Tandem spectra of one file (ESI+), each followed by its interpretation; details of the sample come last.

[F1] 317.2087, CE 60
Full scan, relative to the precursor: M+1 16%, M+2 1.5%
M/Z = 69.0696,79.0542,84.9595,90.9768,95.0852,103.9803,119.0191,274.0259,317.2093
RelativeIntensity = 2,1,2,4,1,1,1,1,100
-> The ion is C18H30NaO3+. Another ion of the same compound would help confirm this. tR 9.9 min.

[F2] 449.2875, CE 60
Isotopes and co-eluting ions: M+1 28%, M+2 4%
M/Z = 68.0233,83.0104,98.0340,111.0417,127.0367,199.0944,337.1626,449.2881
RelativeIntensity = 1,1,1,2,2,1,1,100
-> Tentatively CC(C)(C)CC(C)(C)c1ccc(OCCOCCOCCOCCOCCO)cc1 (C24H42O6, [M+Na]+). tR 9.9 min.
Ranked candidates for C24H42O6 [M+Na]+: 0.68 CC(C)(C)CC(C)(C)c1ccc(OCCOCCOCCOCCOCCO)cc1; 0.32 none of these
Peak formulas, by exact mass: 83.0104: C2H4NaO2+; 111.0417: C4H8NaO2+; 127.0367: C4H8NaO3+; 199.0944: C8H16NaO4+; 337.1626: C16H26NaO6+; 449.2881: C24H42NaO6+ precursor

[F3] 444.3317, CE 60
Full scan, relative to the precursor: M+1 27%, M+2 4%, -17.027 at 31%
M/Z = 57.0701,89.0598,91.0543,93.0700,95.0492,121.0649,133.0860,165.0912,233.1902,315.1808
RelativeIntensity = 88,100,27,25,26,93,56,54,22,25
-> Likely CC(C)(C)CC(C)(C)c1ccc(OCCOCCOCCOCCOCCO)cc1 (C24H42O6, [M+NH4]+). tR 9.9 min.
Ranked candidates for C24H42O6 [M+NH4]+: 0.74 CC(C)(C)CC(C)(C)c1ccc(OCCOCCOCCOCCOCCO)cc1; 0.26 none of these
Peak formulas, by exact mass: 57.0701: C4H9+ (piece *C(C)(C)C); 91.0543: C7H7+; 93.0700: C7H9+; 95.0492: C6H7O+; 121.0649: C8H9O+; 165.0912: C10H13O2+; 233.1902: C16H25O+ (piece *CCOc1ccc(C(C)(C)CC(C)(C)C)cc1); 315.1808: C16H27O6+ (piece *c1ccc(OCCOCCOCCOCCOCCO)cc1)

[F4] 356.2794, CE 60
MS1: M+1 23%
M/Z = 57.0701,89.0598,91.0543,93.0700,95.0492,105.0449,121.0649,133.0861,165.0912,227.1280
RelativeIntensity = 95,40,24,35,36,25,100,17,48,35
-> Likely CC(C)(C)CC(C)(C)c1ccc(OCCOCCOCCO)cc1 (C20H34O4, [M+NH4]+). tR 9.9 min.
Ranked candidates for C20H34O4 [M+NH4]+: 0.71 CC(C)(C)CC(C)(C)c1ccc(OCCOCCOCCO)cc1; 0.29 none of these
Peak formulas, by exact mass: 57.0701: C4H9+ (piece *C(C)(C)C); 91.0543: C7H7+; 93.0700: C7H9+; 95.0492: C6H7O+; 121.0649: C8H9O+; 165.0912: C10H13O2+; 227.1280: C12H19O4+ (piece *c1ccc(OCCOCCOCCO)cc1)

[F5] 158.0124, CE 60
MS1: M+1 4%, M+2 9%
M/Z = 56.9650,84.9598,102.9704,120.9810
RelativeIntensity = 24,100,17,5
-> Reads as inorganic or metal-containing ion. tR 9.9 min.

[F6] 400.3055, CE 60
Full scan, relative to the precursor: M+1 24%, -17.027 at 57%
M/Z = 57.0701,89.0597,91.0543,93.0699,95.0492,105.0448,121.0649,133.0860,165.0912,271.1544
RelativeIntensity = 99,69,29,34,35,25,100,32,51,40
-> Likely Triton X-45(n=4), CC(C)(C)CC(C)(C)c1ccc(OCCOCCOCCOCCO)cc1 (C22H38O5, [M+NH4]+). tR 9.9 min.
Ranked candidates for C22H38O5 [M+NH4]+: 0.76 Triton X-45(n=4), CC(C)(C)CC(C)(C)c1ccc(OCCOCCOCCOCCO)cc1; 0.24 none of these
Peak formulas, by exact mass: 57.0701: C4H9+ (piece *C(C)(C)C); 91.0543: C7H7+; 93.0699: C7H9+; 95.0492: C6H7O+; 121.0649: C8H9O+; 165.0912: C10H13O2+; 271.1544: C14H23O5+ (piece *c1ccc(OCCOCCOCCOCCO)cc1)

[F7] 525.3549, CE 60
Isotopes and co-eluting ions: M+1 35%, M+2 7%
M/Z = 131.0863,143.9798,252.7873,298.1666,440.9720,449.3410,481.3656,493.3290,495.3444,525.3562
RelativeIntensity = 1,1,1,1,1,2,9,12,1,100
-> Best ion formula, uncertain: C31H50NaO5+. tR 9.9 min.
Ranked candidates for C31H50O5 [M+Na]+: 0.09 COC1CC2(C)C(CCC3(C)C2CC=C2C4CC(C)(C)CCC4(C(=O)O)CCC23C)C(C)(CO)C1O; 0.04 COC1CC2(C)C(CCC3(C)C2CC=C2C4C(C(=O)O)(CCC(C)C4(C)O)CCC23C)C(C)(C)CO1; 0.87 none of these
Peak formulas, by exact mass: 131.0863: C10H11+; 449.3410: C31H45O2+ loss of H5NaO3; 481.3656: C30H50NaO3+ loss of CO2; 493.3290: C30H46NaO4+ loss of CH4O; 495.3444: C30H48NaO4+ loss of CH2O; 525.3562: C31H50NaO5+ precursor

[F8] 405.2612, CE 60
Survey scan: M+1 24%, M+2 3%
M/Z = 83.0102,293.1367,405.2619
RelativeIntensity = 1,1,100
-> Best ion formula, uncertain: C22H38NaO5+. tR 9.9 min.
Peak formulas, by exact mass: 83.0102: C2H4NaO2+; 293.1367: C14H22NaO5+; 405.2619: C22H38NaO5+ precursor

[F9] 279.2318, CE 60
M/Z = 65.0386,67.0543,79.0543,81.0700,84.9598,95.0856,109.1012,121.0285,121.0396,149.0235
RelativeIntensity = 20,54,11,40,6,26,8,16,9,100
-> The ion is C18H31O2+. Class: Fatty Acyls. The spectrum may be mixed. tR 9.9 min.
Peak formulas, by exact mass: 65.0386: C5H5+; 67.0543: C5H7+; 79.0543: C6H7+; 81.0700: C6H9+; 95.0856: C7H11+; 109.1012: C8H13+

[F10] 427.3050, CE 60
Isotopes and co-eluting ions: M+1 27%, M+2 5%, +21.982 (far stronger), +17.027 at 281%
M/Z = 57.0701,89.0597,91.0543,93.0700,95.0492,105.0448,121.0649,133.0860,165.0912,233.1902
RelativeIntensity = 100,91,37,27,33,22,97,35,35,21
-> Tentatively CC(C)(C)CC(C)(C)c1ccc(OCCOCCOCCOCCOCCO)cc1 (C24H42O6, [M+H]+). Class: Benzene and substituted derivatives. tR 9.9 min.
Ranked candidates for C24H42O6 [M+H]+: 0.67 CC(C)(C)CC(C)(C)c1ccc(OCCOCCOCCOCCOCCO)cc1; 0.33 none of these
Peak formulas, by exact mass: 57.0701: C4H9+; 91.0543: C7H7+; 93.0700: C7H9+; 95.0492: C6H7O+; 121.0649: C8H9O+; 165.0912: C10H13O2+; 233.1902: C16H25O+

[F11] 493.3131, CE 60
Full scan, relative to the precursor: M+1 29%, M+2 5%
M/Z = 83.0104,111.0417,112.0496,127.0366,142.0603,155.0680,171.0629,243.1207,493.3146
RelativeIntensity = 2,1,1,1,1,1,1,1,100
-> Tentatively CC(C)(C)CC(C)(C)c1ccc(OCCOCCOCCOCCOCCOCCO)cc1 (C26H46O7, [M+Na]+). tR 9.9 min.
Ranked candidates for C26H46O7 [M+Na]+: 0.68 CC(C)(C)CC(C)(C)c1ccc(OCCOCCOCCOCCOCCOCCO)cc1; 0.32 none of these
Peak formulas, by exact mass: 83.0104: C2H4NaO2+; 111.0417: C4H8NaO2+; 127.0366: C4H8NaO3+; 155.0680: C6H12NaO3+; 171.0629: C6H12NaO4+; 243.1207: C10H20NaO5+; 493.3146: C26H46NaO7+ precursor

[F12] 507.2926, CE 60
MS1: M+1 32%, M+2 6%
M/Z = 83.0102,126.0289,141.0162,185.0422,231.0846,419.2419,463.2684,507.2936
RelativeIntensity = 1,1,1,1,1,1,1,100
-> Best ion formula, uncertain: C26H44NaO8+. tR 9.9 min.
Peak formulas, by exact mass: 83.0102: C2H4NaO2+; 141.0162: C4H6NaO4+; 185.0422: C6H10NaO5+; 231.0846: C8H16NaO6+; 419.2419: C22H36NaO6+ loss of C4H8O2; 507.2936: C26H44NaO8+ precursor

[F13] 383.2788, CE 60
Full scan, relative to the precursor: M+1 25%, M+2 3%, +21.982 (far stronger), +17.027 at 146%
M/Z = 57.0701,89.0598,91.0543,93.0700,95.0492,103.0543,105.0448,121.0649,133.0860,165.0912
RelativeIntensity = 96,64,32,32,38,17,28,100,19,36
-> Likely Triton X-45(n=4), CC(C)(C)CC(C)(C)c1ccc(OCCOCCOCCOCCO)cc1 (C22H38O5, [M+H]+). tR 9.9 min.
Ranked candidates for C22H38O5 [M+H]+: 0.75 Triton X-45(n=4), CC(C)(C)CC(C)(C)c1ccc(OCCOCCOCCOCCO)cc1; 0.25 none of these
Peak formulas, by exact mass: 57.0701: C4H9+ (piece *C(C)(C)C); 91.0543: C7H7+; 93.0700: C7H9+; 95.0492: C6H7O+; 103.0543: C8H7+; 121.0649: C8H9O+; 165.0912: C10H13O2+

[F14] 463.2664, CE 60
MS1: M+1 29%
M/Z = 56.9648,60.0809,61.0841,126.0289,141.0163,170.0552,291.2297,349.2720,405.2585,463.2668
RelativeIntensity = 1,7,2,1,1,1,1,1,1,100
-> Best ion formula, uncertain: C24H40NaO7+. May be an in-source fragment. tR 9.9 min.

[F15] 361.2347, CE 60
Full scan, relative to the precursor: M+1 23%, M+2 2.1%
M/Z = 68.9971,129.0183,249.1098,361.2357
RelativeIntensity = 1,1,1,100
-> Best ion formula, uncertain: C20H34NaO4+. This scan alone may not settle the call. tR 9.9 min.
Peak formulas, by exact mass: 68.9971: C3HO2+; 129.0183: C5H5O4+; 249.1098: C12H18NaO4+; 361.2357: C20H34NaO4+ precursor

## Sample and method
Source: Cormus domestica
Instrument: Thermo Q Exactive Orbitrap
Method: positive mode, data-dependent top5 MS2
Time: T2 (ripening stage 2)
Material: fruit
Extract: ethanol:water 4:1
Sample: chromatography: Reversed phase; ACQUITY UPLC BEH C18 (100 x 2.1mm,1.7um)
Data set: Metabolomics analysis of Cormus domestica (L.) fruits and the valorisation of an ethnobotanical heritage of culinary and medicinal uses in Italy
